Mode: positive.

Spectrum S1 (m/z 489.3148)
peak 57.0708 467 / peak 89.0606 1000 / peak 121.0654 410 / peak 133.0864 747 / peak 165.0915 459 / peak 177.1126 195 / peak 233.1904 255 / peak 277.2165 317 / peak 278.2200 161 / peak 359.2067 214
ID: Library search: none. Formula: undetermined. The spectrum may be mixed. tR 532 s. Collision energy 30.

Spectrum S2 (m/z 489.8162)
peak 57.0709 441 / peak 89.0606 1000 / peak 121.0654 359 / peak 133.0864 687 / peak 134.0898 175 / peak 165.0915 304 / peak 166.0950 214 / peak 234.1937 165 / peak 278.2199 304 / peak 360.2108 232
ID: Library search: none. Formula: undetermined. The spectrum may be mixed. tR 532 s. Collision energy 30.

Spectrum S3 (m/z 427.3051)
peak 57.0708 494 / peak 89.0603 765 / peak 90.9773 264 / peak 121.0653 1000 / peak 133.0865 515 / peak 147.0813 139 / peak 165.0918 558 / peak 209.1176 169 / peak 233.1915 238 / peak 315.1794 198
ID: Tentatively CC(C)(C)CC(C)(C)c1ccc(OCCOCCOCCOCCOCCO)cc1 (C24H42O6, [M+H]+). Class: Benzene and substituted derivatives. tR 538 s. Collision energy 30.
Peak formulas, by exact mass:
- m/z 57.0708 C4H9+
- m/z 121.0653 C8H9O+
- m/z 147.0813 C10H11O+
- m/z 165.0918 C10H13O2+
- m/z 209.1176 C12H17O3+
- m/z 233.1915 C16H25O+
Ranked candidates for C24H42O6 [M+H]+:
- CC(C)(C)CC(C)(C)c1ccc(OCCOCCOCCOCCOCCO)cc1 (0.67)
- something else (0.33)

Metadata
Organism listed for the study: Reticulitermes speratus
MS platform: Q Exactive
Sample metadata: sex: male; isolate: PKMC_MT548; tissue: Primary king midgut content; organism: Reticulitermes speratus
